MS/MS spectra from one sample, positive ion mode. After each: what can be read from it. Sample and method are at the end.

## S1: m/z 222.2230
205.1977, 7 (C15H25+ loss of NH3) | 163.1261, 3 | 149.1332, 100 (C11H17+ loss of C4H11N) | 147.1130, 3 | 123.1216, 9 | 121.1021, 16 (C9H13+) | 119.0640, 10 | 109.1039, 6 | 109.0656, 2 | 107.1481, 2 | 107.0867, 34 (C8H11+) | 105.0726, 9 | 105.0460, 20 | 95.0878, 11 (C7H11+) | 95.0523, 5 | 93.0727, 6 | 91.0542, 25 (C7H7+) | 81.0681, 22 | 79.0516, 4 | 78.0477, 3
Interpretation: Composition C15H28N+; not identified further. This scan alone may not settle the call. (p = 0.94). Eluted at 6.4 min.

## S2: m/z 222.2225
206.1950, 7 | 205.1972, 17 (C15H25+ loss of NH3) | 163.1564, 14 | 150.1264, 9 | 149.1341, 100 (C11H17+ loss of C4H11N) | 148.8835, 10 | 147.1190, 10 | 137.1149, 8 | 135.1250, 9 | 134.1091, 6 | 123.1181, 28 (C9H15+ loss of C6H13N) | 122.1043, 8 | 121.1027, 7 (C9H13+) | 119.0846, 9 (C9H11+) | 110.1016, 11 | 109.1012, 30 (C8H13+) | 108.0882, 8 | 107.0879, 50 (C8H11+) | 107.0578, 9 | 105.0775, 22 | 105.0464, 23 | 95.0450, 8 | 94.0654, 7 (C6H8N+) | 93.0688, 8 (C7H9+) | 91.0565, 18 (C7H7+) | 91.0338, 10 | 83.0865, 8 (C6H11+) | 81.0699, 15 (C6H9+) | 79.0548, 53 (C6H7+)
Interpretation: Composition C15H28N+; not identified further. This scan alone may not settle the call. (p = 0.97). Eluted at 6.5 min.

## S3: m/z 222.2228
222.2214, 6 (C15H28N+ (precursor)) | 205.1975, 49 (C15H25+ loss of NH3) | 204.8614, 9 | 149.1329, 100 (C11H17+ loss of C4H11N) | 135.1159, 7 | 123.1173, 10 (C9H15+ loss of C6H13N) | 121.1037, 43 | 119.0604, 28 | 119.0281, 7 | 110.1077, 7 | 109.1039, 10 | 108.0880, 15 | 107.0870, 60 (C8H11+) | 106.0691, 7 | 105.0682, 16 | 105.0440, 13 | 95.0470, 18 | 93.0678, 36 | 91.0533, 77 (C7H7+) | 81.0691, 19 (C6H9+) | 79.0553, 37 (C6H7+)
Interpretation: Composition C15H28N+; not identified further. This scan alone may not settle the call. (p = 0.92). Eluted at 6.5 min.

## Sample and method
Mass spectrometer: Maxis II HD
This injection: material: eicosanoid lipid standards; run type: standard
Dataset: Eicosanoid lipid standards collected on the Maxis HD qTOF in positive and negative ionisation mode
Keywords: Eicosanoids, Lipids
MassIVE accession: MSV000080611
